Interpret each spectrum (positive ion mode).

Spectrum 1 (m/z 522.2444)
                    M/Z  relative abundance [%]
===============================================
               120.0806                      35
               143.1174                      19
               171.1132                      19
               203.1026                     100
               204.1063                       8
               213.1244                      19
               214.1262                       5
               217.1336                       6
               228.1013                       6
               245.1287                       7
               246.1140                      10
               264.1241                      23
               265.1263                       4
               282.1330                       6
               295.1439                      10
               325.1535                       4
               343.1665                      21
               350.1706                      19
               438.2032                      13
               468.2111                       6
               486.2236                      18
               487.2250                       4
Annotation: Likely formula C25H35N3O9 ([M+H]+, ion C25H36N3O9+). Class: Carboxylic acids and derivatives. This scan alone may not settle the call. RT 3.5 min.
Chance of each structure for C25H35N3O9 [M+H]+: O=C(CNC(Cc1ccccc1)C(=O)N1CCCC1C(=O)N1CCCC1C(=O)O)C(O)C(O)C(O)CO (in silico) (0.12); O=C(O)C1CCCN1C(=O)C1CCCN1C(=O)C(Cc1ccccc1)NCC1(O)OC(CO)C(O)C1O (in silico) (0.03); none of these (0.85)
Peak formulas, by exact mass: m/z 120.0806 C8H10N+; m/z 143.1174 C7H15N2O+; m/z 171.1132 C8H15N2O2+; m/z 203.1026 C8H15N2O4+; m/z 213.1244 C10H17N2O3+; m/z 217.1336 C13H17N2O+; m/z 228.1013 C14H14NO2+; m/z 245.1287 C14H17N2O2+; m/z 264.1241 C14H18NO4+; m/z 282.1330 C14H20NO5+; m/z 295.1439 C18H19N2O2+; m/z 325.1535 C19H21N2O3+; m/z 343.1665 C19H23N2O4+; m/z 350.1706 C17H24N3O5+; m/z 438.2032 C24H28N3O5+; m/z 486.2236 C25H32N3O7+

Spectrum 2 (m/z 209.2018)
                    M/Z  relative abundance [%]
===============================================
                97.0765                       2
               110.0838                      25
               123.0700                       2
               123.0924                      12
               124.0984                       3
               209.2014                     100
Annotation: Likely formula C13H24N2 ([M+H]+, ion C13H25N2+). RT 5.0 min.
Peak formulas, by exact mass: m/z 97.0765 C5H9N2+; m/z 123.0924 C7H11N2+; m/z 209.2014 C13H25N2+ precursor

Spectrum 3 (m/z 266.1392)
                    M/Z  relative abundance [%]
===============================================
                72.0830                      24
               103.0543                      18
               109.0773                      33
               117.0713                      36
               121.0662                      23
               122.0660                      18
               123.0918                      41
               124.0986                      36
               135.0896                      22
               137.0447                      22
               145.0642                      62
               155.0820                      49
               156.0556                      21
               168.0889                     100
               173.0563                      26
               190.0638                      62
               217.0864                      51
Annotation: Fragments with one fitting formula: 156.0556 C9H6N3+, 123.0918 C7H11N2+, 103.0543 C8H7+. No confident formula. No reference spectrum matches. RT 4.6 min.

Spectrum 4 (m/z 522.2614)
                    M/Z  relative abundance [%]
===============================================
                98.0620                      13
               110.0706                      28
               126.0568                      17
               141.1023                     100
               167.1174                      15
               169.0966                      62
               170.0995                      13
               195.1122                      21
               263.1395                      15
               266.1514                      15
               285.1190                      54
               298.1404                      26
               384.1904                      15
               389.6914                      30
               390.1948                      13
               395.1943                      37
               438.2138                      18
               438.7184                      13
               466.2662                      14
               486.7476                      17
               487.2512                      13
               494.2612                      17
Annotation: Fragments with one fitting formula: 141.1023 C7H13N2O+, 110.0706 C5H8N3+. Possible markers: 110.0706 (histidine immonium). No confident formula. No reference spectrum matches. RT 3.0 min.

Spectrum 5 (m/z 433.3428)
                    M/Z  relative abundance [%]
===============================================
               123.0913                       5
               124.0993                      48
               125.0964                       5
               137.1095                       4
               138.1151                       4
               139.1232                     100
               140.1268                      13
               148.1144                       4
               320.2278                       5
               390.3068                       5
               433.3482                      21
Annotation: Formula candidates: C26H45N2O3+ (63% of fragment height). The first would be C26H44N2O3 as [M+H]+. Under C26H45N2O3+: fragments: 139.1232 C8H15N2+, 125.0964 C8H13O+, 123.0913 C7H11N2+. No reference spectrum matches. RT 5.1 min.

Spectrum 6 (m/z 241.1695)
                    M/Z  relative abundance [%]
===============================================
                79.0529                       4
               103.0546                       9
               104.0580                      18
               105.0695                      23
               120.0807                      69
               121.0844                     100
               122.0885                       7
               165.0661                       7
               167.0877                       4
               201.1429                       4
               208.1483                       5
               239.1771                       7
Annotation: Best ion formula, uncertain: C16H21N2+. Much of the strong signal is not assigned to this ion. RT 3.6 min.

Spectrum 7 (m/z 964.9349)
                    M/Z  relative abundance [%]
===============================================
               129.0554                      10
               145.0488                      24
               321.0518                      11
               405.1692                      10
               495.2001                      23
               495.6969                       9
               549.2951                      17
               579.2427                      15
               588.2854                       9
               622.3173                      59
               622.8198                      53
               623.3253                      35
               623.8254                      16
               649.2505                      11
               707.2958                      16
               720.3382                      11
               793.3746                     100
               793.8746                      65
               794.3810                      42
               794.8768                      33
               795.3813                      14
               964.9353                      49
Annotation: Fragments with one fitting formula: 129.0554 C6H9O3+. No confident formula. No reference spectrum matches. RT 5.4 min.

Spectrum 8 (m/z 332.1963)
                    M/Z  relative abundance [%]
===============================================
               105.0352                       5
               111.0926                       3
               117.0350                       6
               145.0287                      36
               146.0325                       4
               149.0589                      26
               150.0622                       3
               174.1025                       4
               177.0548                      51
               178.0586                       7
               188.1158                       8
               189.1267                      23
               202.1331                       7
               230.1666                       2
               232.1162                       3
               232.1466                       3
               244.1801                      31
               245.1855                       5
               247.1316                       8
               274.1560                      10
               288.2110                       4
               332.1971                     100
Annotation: Fragments with one fitting formula: 174.1025 C10H12N3+. Formula candidates: C18H26N3O3+ (69% of fragment height). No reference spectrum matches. RT 3.9 min.

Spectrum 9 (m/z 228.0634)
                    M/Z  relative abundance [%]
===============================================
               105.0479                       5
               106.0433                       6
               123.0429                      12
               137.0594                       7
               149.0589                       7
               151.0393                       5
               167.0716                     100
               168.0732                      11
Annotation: [M+Na]+ of C11H11NO3, probably Indolelactic acid, O=C(O)C(O)Cc1c[nH]c2ccccc12. Class: Indoles and derivatives. Another ion of the same compound would help confirm this. RT 3.5 min.
Peak formulas, by exact mass: m/z 137.0594 C8H9O2+; m/z 149.0589 C9H9O2+; m/z 151.0393 C8H7O3+; m/z 167.0716 C10H10NNa+•

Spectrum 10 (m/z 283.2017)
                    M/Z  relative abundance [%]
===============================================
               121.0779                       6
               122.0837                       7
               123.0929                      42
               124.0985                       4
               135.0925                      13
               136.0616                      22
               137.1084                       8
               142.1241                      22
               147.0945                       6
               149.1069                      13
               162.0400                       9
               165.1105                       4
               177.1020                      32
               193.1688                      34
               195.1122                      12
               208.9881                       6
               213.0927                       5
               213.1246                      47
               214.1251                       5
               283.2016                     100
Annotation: Fragments with one fitting formula: 149.1069 C9H13N2+, 135.0925 C8H11N2+. No confident formula. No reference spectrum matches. RT 1.0 min.

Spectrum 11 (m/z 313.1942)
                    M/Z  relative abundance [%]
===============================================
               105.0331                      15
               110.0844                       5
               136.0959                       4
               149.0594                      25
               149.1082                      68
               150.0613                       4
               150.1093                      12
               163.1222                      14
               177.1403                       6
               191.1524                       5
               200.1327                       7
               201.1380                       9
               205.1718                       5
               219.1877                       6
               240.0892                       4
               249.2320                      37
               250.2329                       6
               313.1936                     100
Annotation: Formula candidates: C16H29N2O2S+ (51% of fragment height). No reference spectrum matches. RT 4.8 min.

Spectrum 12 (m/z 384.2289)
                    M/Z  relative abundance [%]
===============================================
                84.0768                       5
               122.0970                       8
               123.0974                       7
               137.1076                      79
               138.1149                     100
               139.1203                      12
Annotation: Formula candidates: C22H30N3O3+ (73% of fragment height). The first would be C22H29N3O3 as [M+H]+. Under C22H30N3O3+: assigned ions: 137.1076 C8H13N2+, 122.0970 C8H12N+. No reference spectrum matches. RT 4.0 min.

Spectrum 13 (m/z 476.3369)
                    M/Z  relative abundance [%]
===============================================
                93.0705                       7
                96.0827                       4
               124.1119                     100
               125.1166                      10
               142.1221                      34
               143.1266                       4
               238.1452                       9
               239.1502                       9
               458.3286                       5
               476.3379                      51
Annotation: Likely formula C28H45NO5 ([M+H]+, ion C28H46NO5+). RT 4.6 min.
Peak formulas, by exact mass: m/z 93.0705 C7H9+; m/z 124.1119 C8H14N+; m/z 142.1221 C8H16NO+; m/z 458.3286 C28H44NO4+; m/z 476.3379 C28H46NO5+ precursor

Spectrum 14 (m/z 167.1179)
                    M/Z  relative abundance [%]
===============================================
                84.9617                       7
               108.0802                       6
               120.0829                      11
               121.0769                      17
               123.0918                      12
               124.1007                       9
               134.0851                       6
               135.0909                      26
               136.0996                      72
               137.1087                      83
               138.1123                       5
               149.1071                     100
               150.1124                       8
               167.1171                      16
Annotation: Best ion formula, uncertain: C9H15N2O+. This spectrum alone may not be enough to confirm it. RT 1.2 min.
Chance of each structure for C9H14N2O [M+H]+: 2-(3,5,6-trimethylpyrazin-2-yl)ethanol, Cc1nc(C)c(CCO)nc1C (0.12); none of these (0.88)
Peak formulas, by exact mass: m/z 108.0802 C7H10N+; m/z 121.0769 C7H9N2+; m/z 123.0918 C7H11N2+; m/z 135.0909 C8H11N2+; m/z 136.0996 C8H12N2+•; m/z 149.1071 C9H13N2+; m/z 167.1171 C9H15N2O+ precursor

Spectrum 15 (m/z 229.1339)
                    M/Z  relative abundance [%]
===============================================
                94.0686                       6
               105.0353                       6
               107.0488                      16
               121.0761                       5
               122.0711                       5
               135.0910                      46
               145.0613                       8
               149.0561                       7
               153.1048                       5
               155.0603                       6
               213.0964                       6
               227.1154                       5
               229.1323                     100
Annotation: Best ion formula, uncertain: C14H17N2O+. This spectrum alone may not be enough to confirm it. RT 4.2 min.
Chance of each structure for C14H16N2O [M+H]+: Bacillipyrazine A, Cc1nc(C)c(Cc2ccc(O)cc2)nc1C (0.46); none of these (0.54)
Peak formulas, by exact mass: m/z 107.0488 C7H7O+; m/z 121.0761 C7H9N2+; m/z 135.0910 C8H11N2+; m/z 155.0603 C10H7N2+; m/z 229.1323 C14H17N2O+ precursor

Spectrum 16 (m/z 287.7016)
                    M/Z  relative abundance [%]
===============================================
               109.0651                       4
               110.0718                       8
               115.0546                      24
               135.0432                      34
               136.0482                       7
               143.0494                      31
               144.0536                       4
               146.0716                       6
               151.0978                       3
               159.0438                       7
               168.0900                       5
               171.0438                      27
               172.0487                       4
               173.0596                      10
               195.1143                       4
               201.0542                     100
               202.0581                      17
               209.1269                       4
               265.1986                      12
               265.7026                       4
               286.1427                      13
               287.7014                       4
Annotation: No confident formula. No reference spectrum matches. RT 6.1 min.

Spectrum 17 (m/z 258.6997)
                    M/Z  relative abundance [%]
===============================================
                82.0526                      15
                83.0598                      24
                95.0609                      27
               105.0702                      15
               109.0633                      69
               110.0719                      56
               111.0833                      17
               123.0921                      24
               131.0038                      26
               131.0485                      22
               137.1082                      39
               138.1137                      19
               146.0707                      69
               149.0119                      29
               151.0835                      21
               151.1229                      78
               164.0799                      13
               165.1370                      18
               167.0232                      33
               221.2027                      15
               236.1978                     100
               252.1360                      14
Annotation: No confident formula. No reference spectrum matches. RT 6.2 min.

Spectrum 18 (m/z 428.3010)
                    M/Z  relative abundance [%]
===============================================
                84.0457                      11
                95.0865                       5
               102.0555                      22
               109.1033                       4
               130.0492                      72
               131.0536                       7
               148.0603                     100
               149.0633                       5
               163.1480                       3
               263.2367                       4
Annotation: Best ion formula, uncertain: C23H42NO6+. Another ion of the same compound would help confirm this. RT 6.4 min.
Peak formulas, by exact mass: m/z 95.0865 C7H11+; m/z 263.2367 C18H31O+

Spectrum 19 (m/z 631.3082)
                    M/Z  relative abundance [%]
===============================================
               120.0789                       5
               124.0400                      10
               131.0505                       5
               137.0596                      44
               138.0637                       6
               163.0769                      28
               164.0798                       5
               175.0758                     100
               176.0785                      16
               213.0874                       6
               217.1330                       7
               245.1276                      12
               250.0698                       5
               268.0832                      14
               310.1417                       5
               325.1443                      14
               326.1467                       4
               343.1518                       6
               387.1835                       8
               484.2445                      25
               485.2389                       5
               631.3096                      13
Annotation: Likely formula C30H42N6O9 ([M+H]+, ion C30H43N6O9+). Class: Polypeptides. This scan alone may not settle the call. RT 3.9 min.
Chance of each structure for C30H42N6O9 [M+H]+: CC(C)C(NC(=O)C(CC(=O)O)NC(=O)C1CCCN1C(=O)C1CCCN1C(=O)C(N)Cc1ccccc1)C(=O)NCC(=O)O (in silico) (0.16); none of these (0.84)
Peak formulas, by exact mass: m/z 124.0400 C6H6NO2+; m/z 137.0596 C8H9O2+; m/z 175.0758 C11H11O2+; m/z 213.0874 C9H13N2O4+; m/z 217.1330 C13H17N2O+; m/z 268.0832 C13H10N5O2+; m/z 387.1835 C11H27N6O9+; m/z 484.2445 C26H34N3O6+; m/z 485.2389 C25H33N4O6+; m/z 631.3096 C30H43N6O9+ precursor

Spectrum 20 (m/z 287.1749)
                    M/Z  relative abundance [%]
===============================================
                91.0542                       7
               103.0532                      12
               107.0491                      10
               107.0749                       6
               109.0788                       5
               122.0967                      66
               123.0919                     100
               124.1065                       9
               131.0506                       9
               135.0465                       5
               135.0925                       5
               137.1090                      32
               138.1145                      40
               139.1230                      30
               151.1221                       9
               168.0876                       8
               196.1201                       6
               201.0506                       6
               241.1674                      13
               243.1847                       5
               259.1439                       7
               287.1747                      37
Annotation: Likely formula C17H22N2O2 ([M+H]+, ion C17H23N2O2+). RT 4.4 min.
Peak formulas, by exact mass: m/z 91.0542 C7H7+; m/z 107.0491 C7H7O+; m/z 122.0967 C8H12N+; m/z 123.0919 C7H11N2+; m/z 135.0925 C8H11N2+; m/z 139.1230 C8H15N2+; m/z 243.1847 C16H23N2+; m/z 259.1439 C15H19N2O2+; m/z 287.1747 C17H23N2O2+ precursor

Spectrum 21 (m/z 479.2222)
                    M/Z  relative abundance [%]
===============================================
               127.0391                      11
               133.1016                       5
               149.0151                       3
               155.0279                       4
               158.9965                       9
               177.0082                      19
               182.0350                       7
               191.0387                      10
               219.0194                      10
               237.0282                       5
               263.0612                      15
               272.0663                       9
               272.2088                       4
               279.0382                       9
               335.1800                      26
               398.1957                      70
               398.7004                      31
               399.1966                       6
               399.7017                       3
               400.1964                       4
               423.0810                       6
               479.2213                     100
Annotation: Fragments with one fitting formula: 133.1016 C10H13+, 127.0391 C6H7O3+. No confident formula. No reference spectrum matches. RT 6.1 min.

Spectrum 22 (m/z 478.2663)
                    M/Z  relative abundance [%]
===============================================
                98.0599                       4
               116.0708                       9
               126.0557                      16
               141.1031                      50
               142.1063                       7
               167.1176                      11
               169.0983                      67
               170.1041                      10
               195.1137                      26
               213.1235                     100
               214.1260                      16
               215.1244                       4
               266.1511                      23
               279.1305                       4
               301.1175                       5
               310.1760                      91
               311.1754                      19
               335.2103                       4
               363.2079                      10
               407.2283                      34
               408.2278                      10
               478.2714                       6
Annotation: Likely CC(N)C(=O)N1CCCC1C(=O)N1CCCC1C(=O)N1CCCC1C(=O)N1CCCC1C(=O)O or a close isomer (C23H35N5O6, [M+H]+). Class: Polypeptides. RT 0.7 min.
Chance of each structure for C23H35N5O6 [M+H]+: CC(N)C(=O)N1CCCC1C(=O)N1CCCC1C(=O)N1CCCC1C(=O)N1CCCC1C(=O)O (0.73); none of these (0.27)
Peak formulas, by exact mass: m/z 98.0599 C5H8NO+; m/z 116.0708 C5H10NO2+; m/z 126.0557 C6H8NO2+; m/z 141.1031 C7H13N2O+; m/z 167.1176 C9H15N2O+; m/z 169.0983 C8H13N2O2+; m/z 195.1137 C10H15N2O2+; m/z 213.1235 C10H17N2O3+; m/z 266.1511 C13H20N3O3+; m/z 310.1760 C15H24N3O4+; m/z 311.1754 C19H23N2O2+; m/z 407.2283 C20H31N4O5+; m/z 478.2714 C23H36N5O6+ precursor

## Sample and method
Source given for the study: food metagenome
Mass spectrometer: maXis
Preparation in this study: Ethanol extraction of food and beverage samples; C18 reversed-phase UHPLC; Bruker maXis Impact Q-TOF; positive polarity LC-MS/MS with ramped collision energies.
Extract: ethanol
Method: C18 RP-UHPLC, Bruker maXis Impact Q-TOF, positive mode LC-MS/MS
Material: food and beverage
Study: Global Foodomics dataset 3500
